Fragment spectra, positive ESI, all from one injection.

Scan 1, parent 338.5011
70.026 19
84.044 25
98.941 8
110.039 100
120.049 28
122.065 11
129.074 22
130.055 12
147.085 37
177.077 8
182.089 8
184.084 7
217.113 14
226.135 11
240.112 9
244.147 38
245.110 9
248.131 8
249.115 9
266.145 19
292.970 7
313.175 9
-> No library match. No formula scored well. Small ions: 84.044 C4H6NO+. Often a marker: 84.044 (glutamate or glutamine fragment); isomers are possible. RT = 5.0 min

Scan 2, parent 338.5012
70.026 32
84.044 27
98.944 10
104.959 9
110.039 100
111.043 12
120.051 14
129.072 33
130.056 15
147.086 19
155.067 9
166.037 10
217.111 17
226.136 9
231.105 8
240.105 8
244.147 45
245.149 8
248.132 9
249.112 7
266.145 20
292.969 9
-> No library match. No formula scored well. Small ions: 84.044 C4H6NO+. Often a marker: 84.044 (glutamate or glutamine fragment); isomers are possible. RT = 5.1 min

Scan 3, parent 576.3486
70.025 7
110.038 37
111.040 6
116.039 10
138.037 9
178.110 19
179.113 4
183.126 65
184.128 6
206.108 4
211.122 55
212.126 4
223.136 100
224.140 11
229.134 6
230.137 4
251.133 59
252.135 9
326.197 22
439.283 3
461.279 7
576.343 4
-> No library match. Formula candidates: C31H50N3O5S+ (85% of fragment height). RT = 5.5 min

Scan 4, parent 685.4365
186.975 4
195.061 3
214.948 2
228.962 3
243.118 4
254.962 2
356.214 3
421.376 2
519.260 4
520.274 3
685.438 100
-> Ion formula probably C42H63NaO4P+. This ion alone may not settle the call. RT = 6.5 min

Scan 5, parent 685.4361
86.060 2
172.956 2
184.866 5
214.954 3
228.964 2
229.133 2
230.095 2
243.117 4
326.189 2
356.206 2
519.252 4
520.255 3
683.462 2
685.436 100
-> Ion formula probably C42H63NaO4P+. This ion alone may not settle the call. RT = 6.5 min

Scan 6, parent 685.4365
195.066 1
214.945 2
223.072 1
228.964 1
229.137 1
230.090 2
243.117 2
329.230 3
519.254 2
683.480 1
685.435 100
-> Ion formula probably C42H63NaO4P+. This ion alone may not settle the call. RT = 6.6 min

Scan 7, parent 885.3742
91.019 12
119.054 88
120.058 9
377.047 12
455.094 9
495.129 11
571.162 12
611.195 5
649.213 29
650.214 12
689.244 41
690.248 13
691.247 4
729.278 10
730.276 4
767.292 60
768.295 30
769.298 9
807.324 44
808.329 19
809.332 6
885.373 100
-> Ion formula probably C42H61O20+. This ion alone may not settle the call. RT = 6.6 min

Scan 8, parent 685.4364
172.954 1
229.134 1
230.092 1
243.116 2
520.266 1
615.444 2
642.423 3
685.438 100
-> Ion formula probably C42H63NaO4P+. This ion alone may not settle the call. RT = 6.6 min

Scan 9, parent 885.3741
91.018 14
119.054 100
120.058 8
337.013 4
377.048 15 C17H13O10+
455.094 12
495.130 10
571.165 12 C25H31O15+
611.191 5
649.211 35 C31H37O15+
650.220 11 C31H38O15+•
689.244 44
690.250 17
729.277 10
730.282 4
767.292 66 C40H47O15+
768.296 31
769.301 8
807.325 45 C36H55O20+
808.328 27
809.335 7
885.372 96 precursor
-> Ion formula probably C42H61O20+. This ion alone may not settle the call. RT = 6.6 min

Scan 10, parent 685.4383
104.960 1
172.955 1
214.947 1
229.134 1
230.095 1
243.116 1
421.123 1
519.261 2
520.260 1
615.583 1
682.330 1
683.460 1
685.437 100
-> Ion formula probably C42H63NaO4P+. This ion alone may not settle the call. RT = 6.9 min

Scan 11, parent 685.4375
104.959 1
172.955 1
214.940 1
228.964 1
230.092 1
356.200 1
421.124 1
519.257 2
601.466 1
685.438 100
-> Ion formula probably C42H63NaO4P+. This ion alone may not settle the call. RT = 6.9 min

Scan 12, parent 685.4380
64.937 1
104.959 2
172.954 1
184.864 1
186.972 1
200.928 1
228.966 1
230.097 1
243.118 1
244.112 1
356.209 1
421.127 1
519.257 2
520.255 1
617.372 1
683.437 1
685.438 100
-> Ion formula probably C42H63NaO4P+. This ion alone may not settle the call. RT = 6.9 min

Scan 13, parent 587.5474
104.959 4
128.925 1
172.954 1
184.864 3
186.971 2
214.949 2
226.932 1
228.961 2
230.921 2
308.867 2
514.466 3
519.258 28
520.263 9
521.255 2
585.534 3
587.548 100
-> Likely inorganic or metal-containing ion. A better scan would help confirm this. RT = 7.0 min

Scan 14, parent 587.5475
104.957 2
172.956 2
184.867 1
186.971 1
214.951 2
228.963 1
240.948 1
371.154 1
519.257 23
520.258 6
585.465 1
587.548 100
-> Likely inorganic or metal-containing ion. A better scan would help confirm this. RT = 7.0 min

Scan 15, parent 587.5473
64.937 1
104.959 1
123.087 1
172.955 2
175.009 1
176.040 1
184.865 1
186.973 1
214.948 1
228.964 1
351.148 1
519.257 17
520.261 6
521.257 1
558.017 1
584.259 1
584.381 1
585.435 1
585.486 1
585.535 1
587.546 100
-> Likely inorganic or metal-containing ion. A better scan would help confirm this. RT = 7.0 min

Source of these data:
Acquired on: impact HD
Preparation in this study: Culture extracts by C18 SPE eluted with methanol; UltiMate 3000 UPLC, Kinetex C18 column (50x2.1 mm), Bruker maXis Impact Q-TOF, ESI positive mode.
Sample metadata: time: 48 h; medium: BHI; material: bacterial culture extract; run type: medium control
Data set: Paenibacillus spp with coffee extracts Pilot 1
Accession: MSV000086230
